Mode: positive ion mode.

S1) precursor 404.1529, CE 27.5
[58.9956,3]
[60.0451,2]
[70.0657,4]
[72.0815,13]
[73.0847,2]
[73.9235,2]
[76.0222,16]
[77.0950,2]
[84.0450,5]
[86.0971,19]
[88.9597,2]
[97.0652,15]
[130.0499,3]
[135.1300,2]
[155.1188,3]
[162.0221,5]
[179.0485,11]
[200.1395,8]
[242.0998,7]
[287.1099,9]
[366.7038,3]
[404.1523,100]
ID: Losses from the precursor: C6H10O5 to 242.0998. Fragments with one fitting formula: 130.0499 C5H8NO3+, 97.0652 C6H9O+, 70.0657 C4H8N+. Formula: undetermined. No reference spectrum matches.

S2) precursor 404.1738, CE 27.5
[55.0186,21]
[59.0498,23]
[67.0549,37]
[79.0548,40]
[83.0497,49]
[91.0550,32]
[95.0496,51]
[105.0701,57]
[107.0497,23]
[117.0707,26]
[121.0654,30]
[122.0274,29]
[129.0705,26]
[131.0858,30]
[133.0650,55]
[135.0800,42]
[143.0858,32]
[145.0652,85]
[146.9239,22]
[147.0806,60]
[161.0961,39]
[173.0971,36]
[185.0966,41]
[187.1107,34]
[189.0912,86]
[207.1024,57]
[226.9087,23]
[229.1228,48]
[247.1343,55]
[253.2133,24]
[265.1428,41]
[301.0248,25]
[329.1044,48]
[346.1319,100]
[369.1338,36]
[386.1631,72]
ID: Losses from the precursor: H2O to 386.1631. Ranked ion formulas (unconfirmed): C21H27ClN3O3+, score 0.59. The first would be C21H26ClN3O3 as [M+H]+. Under C21H27ClN3O3+: fragments: 386.1631 C21H25ClN3O2+, 346.1319 C18H21ClN3O2+, 329.1044 C18H18ClN2O2+, 229.1228 C15H17O2+, 207.1024 C12H15O3+, 189.0912 C12H13O2+, 185.0966 C13H13O+, 173.0971 C12H13O+, 161.0961 C11H13O+, 147.0806 C10H11O+, 145.0652 C10H9O+, 143.0858 C11H11+, 135.0800 C9H11O+, 133.0650 C9H9O+, 131.0858 C10H11+, 129.0705 C10H9+, 121.0654 C8H9O+, 117.0707 C9H9+, 107.0497 C7H7O+, 105.0701 C8H9+, 95.0496 C6H7O+, 91.0550 C7H7+, 83.0497 C5H7O+, 79.0548 C6H7+, 67.0549 C5H7+, 59.0498 C3H7O+, 55.0186 C3H3O+. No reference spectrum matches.

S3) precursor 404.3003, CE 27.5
[55.0551,12] "C4H7+"
[55.0723,4]
[56.0503,8] "C3H6N+"
[60.0452,100] "C2H6NO+"
[67.0549,26] "C5H7+"
[69.0707,14] "C5H9+"
[70.0657,20] "C4H8N+"
[79.0548,9] "C6H7+"
[81.0705,30] "C6H9+"
[83.0860,12] "C6H11+"
[93.0704,15] "C7H9+"
[95.0860,24] "C7H11+"
[104.9927,7]
[109.1015,7] "C8H13+"
[113.1298,6]
[121.1018,11] "C9H13+"
[137.0596,6] "C8H9O2+"
[240.2314,9]
[240.9358,6]
[282.2258,6]
[342.2997,17] "C20H40NO3+ loss of CH2O3"
[355.0612,6]
[386.2890,18]
[404.3011,41] "C21H42NO6+ precursor"
ID: Ion C21H42NO6+, likely [M+H]+ of C21H41NO6; structure open.
Chance of each structure for C21H41NO6 [M+H]+: Mycestericin B, CCCCCCC(O)CCCCCCC=CCC(O)C(O)C(N)(CO)C(=O)O 0.14 | other 0.86

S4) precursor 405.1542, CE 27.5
[55.0186,20] "C3H3O+"
[79.0547,54] "C6H7+"
[81.0705,25] "C6H9+"
[91.0547,57] "C7H7+"
[95.0495,66] "C6H7O+"
[97.0655,18] "C6H9O+"
[103.0545,30] "C8H7+"
[105.0701,24] "C8H9+"
[106.0420,33] "C7H6O+•"
[107.0494,70] "C7H7O+"
[109.0651,54] "C7H9O+"
[111.0806,21] "C7H11O+"
[119.0492,28] "C8H7O+"
[121.0652,49] "C8H9O+"
[125.0600,33] "C7H9O2+"
[131.0491,70] "C9H7O+"
[132.0569,60] "C9H8O+•"
[133.0647,15] "C9H9O+"
[135.0441,55] "C8H7O2+"
[137.0593,15] "C8H9O2+"
[139.0753,52] "C8H11O2+"
[149.0595,50] "C9H9O2+"
[152.1067,15]
[160.0522,26] "C10H8O2+•"
[161.0597,29] "C10H9O2+"
[163.0391,46] "C9H7O3+"
[167.0702,100] "C9H11O3+"
[177.0543,98] "C10H9O3+"
[179.0708,26] "C10H11O3+"
[180.0782,20] "C10H12O3+•"
[181.0483,15]
[191.0704,34] "C11H11O3+"
[192.0777,98] "C11H12O3+•"
[195.0649,33] "C10H11O4+"
[207.0653,15] "C11H11O4+ loss of C10H14O4"
[233.0809,16] "C13H13O4+ loss of C8H12O4"
ID: Ion C21H25O8+, likely [M+H]+ of C21H24O8; structure open.
Chance of each structure for C21H24O8 [M+H]+: Nitidanin, COc1cc(C2Oc3cc(C=CCO)cc(OC)c3OC2CO)cc(OC)c1O 0.13 | other 0.87

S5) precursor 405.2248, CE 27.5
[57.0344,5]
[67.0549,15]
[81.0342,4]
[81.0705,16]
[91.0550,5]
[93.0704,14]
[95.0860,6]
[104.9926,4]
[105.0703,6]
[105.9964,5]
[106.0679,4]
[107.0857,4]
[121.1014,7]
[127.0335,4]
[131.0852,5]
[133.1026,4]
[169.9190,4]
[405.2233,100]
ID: Fragments with one fitting formula: 131.0852 C10H11+, 121.1014 C9H13+, 107.0857 C8H11+, 105.0703 C8H9+, 95.0860 C7H11+, 93.0704 C7H9+, 81.0705 C6H9+. Formula: undetermined. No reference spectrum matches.

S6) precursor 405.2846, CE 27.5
[55.0551,39] "C4H7+"
[57.0344,9] "C3H5O+"
[57.0707,8] "C4H9+"
[67.0549,47] "C5H7+"
[69.0706,72] "C5H9+"
[71.0498,6] "C4H7O+"
[79.0549,17] "C6H7+"
[81.0704,67] "C6H9+"
[83.0861,43] "C6H11+"
[85.0655,6] "C5H9O+"
[91.0550,13] "C7H7+"
[93.0703,26] "C7H9+"
[95.0859,63] "C7H11+"
[97.0655,8] "C6H9O+"
[97.1016,35] "C7H13+"
[105.0704,14] "C8H9+"
[107.0859,15] "C8H11+"
[109.1015,27] "C8H13+"
[111.1176,11] "C8H15+"
[119.0861,11] "C9H11+"
[121.1014,21] "C9H13+"
[123.1174,12] "C9H15+"
[125.1335,5] "C9H17+"
[133.1012,16] "C10H13+"
[135.1165,18] "C10H15+"
[147.1173,10] "C11H15+"
[153.1280,6] "C10H17O+"
[161.1331,11] "C12H17+"
[175.1489,9] "C13H19+"
[179.1431,5] "C12H19O+"
[217.1947,14] "C16H25+ loss of C5H16O7"
[235.2061,19]
[253.2183,11]
[309.2433,10] "C19H33O3+ loss of C2H8O4"
[327.2526,100] "C19H35O4+ loss of C2H6O3"
[387.2747,12] "C21H39O6+ loss of H2O"
ID: Ion formula probably C21H41O7+.

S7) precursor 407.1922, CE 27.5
[51.0287,2]
[56.0502,7] "C3H6N+"
[71.0876,2]
[83.0611,22] "C4H7N2+"
[84.0450,100] "C4H6NO+"
[86.0606,35] "C4H8NO+"
[101.0714,84] "C4H9N2O+"
[103.0551,3]
[114.0552,59] "C5H8NO2+"
[120.0809,47] "C8H10N+"
[129.0661,4] "C5H9N2O2+"
[131.0818,9] "C5H11N2O2+"
[166.0864,10] "C9H12NO2+"
[180.2163,3]
[186.0919,4]
[187.9300,3]
[231.1125,6] "C13H15N2O2+ loss of C6H12N2O4"
[242.1116,14]
[276.1345,16] "C14H18N3O3+ loss of C5H9NO3"
[277.1173,15]
[294.1445,4] "C14H20N3O4+ loss of C5H7NO2"
ID: Ion C19H27N4O6+, likely [M+H]+ of C19H26N4O6; structure open.
Chance of each structure for C19H26N4O6 [M+H]+: CC(=O)NC(C)C(=O)NC(CCC(N)=O)C(=O)NC(Cc1ccccc1)C(=O)O (in silico) 0.07 | NC(=O)CCC(N)C(=O)N1CC(O)CC1C(=O)NC(Cc1ccccc1)C(=O)O (in silico) 0.04 | CC(=O)NC(C)C(=O)NC(Cc1ccccc1)C(=O)NC(CCC(N)=O)C(=O)O (in silico) 0.03 | other 0.86

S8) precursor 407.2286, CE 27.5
[56.0501,5] "C3H6N+"
[57.0344,4]
[69.0706,18] "C5H9+"
[70.0658,8] "C4H8N+"
[71.0557,4]
[72.0815,7] "C4H10N+"
[79.0549,4]
[80.9498,4]
[81.0708,6] "C6H9+"
[82.0734,4]
[83.0610,70] "C4H7N2+"
[84.0450,85] "C4H6NO+"
[84.0813,11] "C5H10N+"
[85.0289,8] "C4H5O2+"
[86.0970,92] "C5H12N+"
[93.0706,5] "C7H9+"
[101.0712,12] "C4H9N2O+"
[120.0809,100] "C8H10N+"
[129.0658,34] "C5H9N2O2+"
[130.9843,4]
[152.1074,8] "C9H14NO+"
[166.0865,64] "C9H12NO2+"
[169.1333,13] "C9H17N2O+"
[196.1443,55] "C10H18N3O+"
[197.1287,28] "C10H17N2O2+"
[214.1552,30] "C10H20N3O2+ loss of C10H11NO3"
[224.1396,17] "C11H18N3O2+ loss of C9H13NO3"
[225.1231,5] "C11H17N2O3+ loss of C9H14N2O2"
[242.1499,15] "C11H20N3O3+ loss of C9H11NO2"
[359.8258,5]
[389.2190,21] "C20H29N4O4+ loss of H2O"
ID: Tentatively Gln-Leu-Phe, CC(C)CC(NC(=O)C(N)CCC(N)=O)C(=O)NC(Cc1ccccc1)C(=O)O or a related isomer (C20H30N4O5, [M+H]+). Class: Polypeptides.
Chance of each structure for C20H30N4O5 [M+H]+: Gln-Leu-Phe, CC(C)CC(NC(=O)C(N)CCC(N)=O)C(=O)NC(Cc1ccccc1)C(=O)O 0.22 | Gln-Ile-Phe, CCC(C)C(NC(=O)C(N)CCC(N)=O)C(=O)NC(Cc1ccccc1)C(=O)O 0.07 | other 0.71

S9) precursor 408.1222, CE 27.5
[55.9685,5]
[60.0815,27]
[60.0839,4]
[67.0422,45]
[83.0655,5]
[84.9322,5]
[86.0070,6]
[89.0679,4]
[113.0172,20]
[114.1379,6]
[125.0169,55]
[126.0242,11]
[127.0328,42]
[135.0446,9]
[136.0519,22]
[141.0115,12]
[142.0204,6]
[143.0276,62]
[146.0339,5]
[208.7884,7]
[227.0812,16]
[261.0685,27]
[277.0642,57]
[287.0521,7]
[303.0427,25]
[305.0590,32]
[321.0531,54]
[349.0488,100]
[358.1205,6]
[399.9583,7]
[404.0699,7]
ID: Losses from the precursor: C3H9N to 349.0488. Ranked ion formulas (unconfirmed): C18H22N3O6S+, score 0.74. The first would be C18H21N3O6S as [M+H]+. Under C18H22N3O6S+: fragment formulas: 349.0488 C15H13N2O6S+, 305.0590 C14H13N2O4S+, 277.0642 C13H13N2O3S+, 227.0812 C13H11N2O2+, 143.0276 C5H7N2OS+, 141.0115 C5H5N2OS+, 135.0446 C8H7O2+, 127.0328 C5H7N2S+, 125.0169 C5H5N2S+, 113.0172 C4H5N2S+, 60.0815 C3H10N+. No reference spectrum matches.

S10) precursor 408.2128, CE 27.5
[67.0549,2]
[69.0341,2]
[69.0706,13] "C5H9+"
[70.0659,4] "C4H8N+"
[71.0501,2]
[81.0704,2]
[83.0499,2]
[84.0450,40] "C4H6NO+"
[85.0289,5] "C4H5O2+"
[86.0969,100] "C5H12N+"
[91.0549,2]
[102.0554,18] "C4H8NO2+"
[103.0542,2]
[105.0703,2]
[120.0809,64] "C8H10N+"
[129.0658,11] "C5H9N2O2+"
[130.0496,2]
[131.0501,2]
[132.1023,6] "C6H14NO2+"
[145.1004,3]
[152.1071,3]
[166.0862,36] "C9H12NO2+"
[170.1172,10] "C9H16NO2+"
[197.1284,16] "C10H17N2O2+"
[215.1387,41] "C10H19N2O3+ loss of C10H11NO3"
[225.1245,6] "C11H17N2O3+ loss of C9H13NO3"
[231.1136,3]
[243.1343,12] "C11H19N2O4+ loss of C9H11NO2"
[249.1228,3]
[294.6919,3]
ID: Tentatively Glu-Ile-Phe, CCC(C)C(NC(=O)C(N)CCC(=O)O)C(=O)NC(Cc1ccccc1)C(=O)O or a related isomer (C20H29N3O6, [M+H]+). Class: Polypeptides.
Chance of each structure for C20H29N3O6 [M+H]+: Glu-Leu-Phe, CC(C)CC(NC(=O)C(N)CCC(=O)O)C(=O)NC(Cc1ccccc1)C(=O)O 0.30 | Glu-Ile-Phe, CCC(C)C(NC(=O)C(N)CCC(=O)O)C(=O)NC(Cc1ccccc1)C(=O)O 0.28 | other 0.42

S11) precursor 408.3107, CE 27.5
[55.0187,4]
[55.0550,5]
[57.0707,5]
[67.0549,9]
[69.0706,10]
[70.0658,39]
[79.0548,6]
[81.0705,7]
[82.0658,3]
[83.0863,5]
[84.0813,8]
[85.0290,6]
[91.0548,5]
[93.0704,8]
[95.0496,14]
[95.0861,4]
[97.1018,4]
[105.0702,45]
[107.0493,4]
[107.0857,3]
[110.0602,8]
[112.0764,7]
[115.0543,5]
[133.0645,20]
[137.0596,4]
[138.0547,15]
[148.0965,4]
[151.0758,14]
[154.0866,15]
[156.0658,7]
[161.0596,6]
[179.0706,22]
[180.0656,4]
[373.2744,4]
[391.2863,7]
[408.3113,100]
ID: Fragments with one fitting formula: 156.0658 C7H10NO3+, 154.0866 C8H12NO2+, 151.0758 C9H11O2+, 148.0965 C6H14NO3+, 138.0547 C7H8NO2+, 133.0645 C9H9O+, 115.0543 C9H7+, 110.0602 C6H8NO+, 107.0857 C8H11+, 107.0493 C7H7O+, 105.0702 C8H9+, 95.0861 C7H11+, 95.0496 C6H7O+, 93.0704 C7H9+, 91.0548 C7H7+, 85.0290 C4H5O2+, 84.0813 C5H10N+, 79.0548 C6H7+. Formula: undetermined. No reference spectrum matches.

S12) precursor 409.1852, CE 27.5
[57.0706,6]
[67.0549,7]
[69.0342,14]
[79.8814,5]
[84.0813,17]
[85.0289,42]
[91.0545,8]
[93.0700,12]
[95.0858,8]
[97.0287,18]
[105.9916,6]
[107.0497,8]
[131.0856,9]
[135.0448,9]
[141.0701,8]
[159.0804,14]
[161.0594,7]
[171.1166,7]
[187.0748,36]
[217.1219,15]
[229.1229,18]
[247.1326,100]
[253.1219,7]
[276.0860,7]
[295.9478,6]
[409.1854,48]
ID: Losses from the precursor: C6H10O5 to 247.1326, C6H12O6 to 229.1229. Fragments with one fitting formula: 171.1166 C13H15+, 141.0701 C11H9+, 131.0856 C10H11+, 107.0497 C7H7O+, 97.0287 C5H5O2+, 95.0858 C7H11+, 93.0700 C7H9+, 91.0545 C7H7+, 85.0289 C4H5O2+, 84.0813 C5H10N+. Formula: undetermined. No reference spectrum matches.

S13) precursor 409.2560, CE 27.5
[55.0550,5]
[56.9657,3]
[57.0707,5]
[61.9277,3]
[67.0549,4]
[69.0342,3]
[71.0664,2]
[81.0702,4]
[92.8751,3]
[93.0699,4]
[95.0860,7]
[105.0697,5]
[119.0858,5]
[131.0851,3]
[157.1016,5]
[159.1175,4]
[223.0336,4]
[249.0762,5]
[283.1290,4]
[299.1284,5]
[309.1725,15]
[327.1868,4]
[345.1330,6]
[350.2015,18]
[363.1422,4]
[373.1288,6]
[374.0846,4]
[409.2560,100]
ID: Fragments with one fitting formula: 159.1175 C12H15+, 157.1016 C12H13+, 119.0858 C9H11+, 105.0697 C8H9+, 95.0860 C7H11+, 93.0699 C7H9+, 81.0702 C6H9+. Formula: undetermined. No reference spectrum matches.

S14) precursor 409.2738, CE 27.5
[55.0552,15] "C4H7+"
[57.0707,14] "C4H9+"
[67.0552,25] "C5H7+"
[69.0706,12] "C5H9+"
[79.0549,27] "C6H7+"
[81.0705,65] "C6H9+"
[91.0547,40] "C7H7+"
[93.0704,59] "C7H9+"
[95.0497,47] "C6H7O+"
[95.0860,35] "C7H11+"
[105.0702,100] "C8H9+"
[107.0862,26] "C8H11+"
[109.1018,16] "C8H13+"
[117.0703,19] "C9H9+"
[119.0857,65] "C9H11+"
[121.0656,20] "C8H9O+"
[121.1013,12] "C9H13+"
[123.0810,23] "C8H11O+"
[131.0857,32] "C10H11+"
[133.0658,16] "C9H9O+"
[133.1017,18] "C10H13+"
[135.0809,17] "C9H11O+"
[137.0964,12] "C9H13O+"
[142.0782,16] "C11H10+•"
[143.0859,15] "C11H11+"
[145.1013,36] "C11H13+"
[147.0809,17] "C10H11O+"
[147.1163,27] "C11H15+"
[151.0756,12] "C9H11O2+"
[157.1019,18] "C12H13+"
[159.1177,16] "C12H15+"
[165.0910,31] "C10H13O2+"
[169.1014,12] "C13H13+"
[175.1122,23] "C12H15O+"
[221.1532,49] "C14H21O2+ loss of C13H16O"
[409.2731,16] "C27H37O3+ precursor"
ID: Ion C27H37O3+, likely [M+H]+ of C27H36O3; structure open.
Chance of each structure for C27H36O3 [M+H]+: Apo-10'-violaxanthal, CC(C=CC=O)=CC=CC=C(C)C=CC=C(C)C=CC12OC1(C)CC(O)CC2(C)C 0.23 | CC(C=CC=O)=CC=CC=C(C)C=CC=C(C)C1C=C2C(C)(C)CC(O)CC2(C)O1 (in silico) 0.05 | CC(=O)CCCC(C)(C)C(=O)C=CC(C)=CC=CC(C)=CC=CC=C(C)C=CC=O 0.03 | other 0.69

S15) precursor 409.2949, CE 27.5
[55.0551,36] "C4H7+"
[57.0706,63] "C4H9+"
[67.0549,81] "C5H7+"
[69.0705,72] "C5H9+"
[71.0863,37] "C5H11+"
[79.0547,17] "C6H7+"
[81.0704,91] "C6H9+"
[83.0860,21] "C6H11+"
[91.0546,32] "C7H7+"
[91.1155,19]
[93.0703,41] "C7H9+"
[95.0496,22] "C6H7O+"
[95.0863,45] "C7H11+"
[97.1013,16] "C7H13+"
[105.0704,64] "C8H9+"
[107.0495,72] "C7H7O+"
[107.0860,31] "C8H11+"
[119.0859,43] "C9H11+"
[121.1017,35] "C9H13+"
[123.1167,31] "C9H15+"
[128.8770,18]
[131.0880,21]
[133.0649,99] "C9H9O+"
[133.1012,26] "C10H13+"
[145.0649,85] "C10H9O+"
[147.0805,64] "C10H11O+"
[147.1174,22] "C11H15+"
[151.0393,99] "C8H7O3+"
[159.0799,41] "C11H11O+"
[173.0960,27] "C12H13O+"
[201.1279,23] "C14H17O+"
[293.1137,22]
[345.2791,21] "C23H37O2+ loss of CH2O2 + H2O"
[373.2727,100]
[391.2839,26] "C24H39O4+ loss of H2O"
ID: Ion C24H41O5+, likely [M+H]+ of C24H40O5; structure open.

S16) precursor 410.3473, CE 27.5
[57.0707,52] "C4H9+"
[71.0862,28] "C5H11+"
[73.0654,6] "C4H9O+"
[85.1016,24] "C6H13+"
[89.0602,100]
[91.0745,4]
[97.1015,5] "C7H13+"
[108.1484,4]
[130.0865,10]
[133.0860,42]
[151.0974,6] "C6H15O4+"
[177.1120,13]
[239.1494,22] "C10H23O6+ loss of C11H25N"
[275.3382,4]
[295.2343,5]
[309.2126,5]
[393.3233,19]
ID: Tentatively 2-[2-[2-[2-(2-undecoxyethoxy)ethoxy]ethoxy]ethoxy]ethanol, CCCCCCCCCCCOCCOCCOCCOCCOCCO or a related isomer (C21H44O6, [M+NH4]+). Class: Organooxygen compounds.
Chance of each structure for C21H44O6 [M+NH4]+: 2-[2-[2-[2-(2-undecoxyethoxy)ethoxy]ethoxy]ethoxy]ethanol, CCCCCCCCCCCOCCOCCOCCOCCOCCO 0.57 | CC(C)CCCCCCCCOCCOCCOCCOCCOCCO 0.06 | CCCCCCCC(C)CCOCCOCCOCCOCCOCCO 0.05 | CCC(C)CCCCCCCOCCOCCOCCOCCOCCO 0.05 | other 0.27

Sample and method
Species named by the depositors: Ginkgo biloba
Instrument: Q Exactive
Data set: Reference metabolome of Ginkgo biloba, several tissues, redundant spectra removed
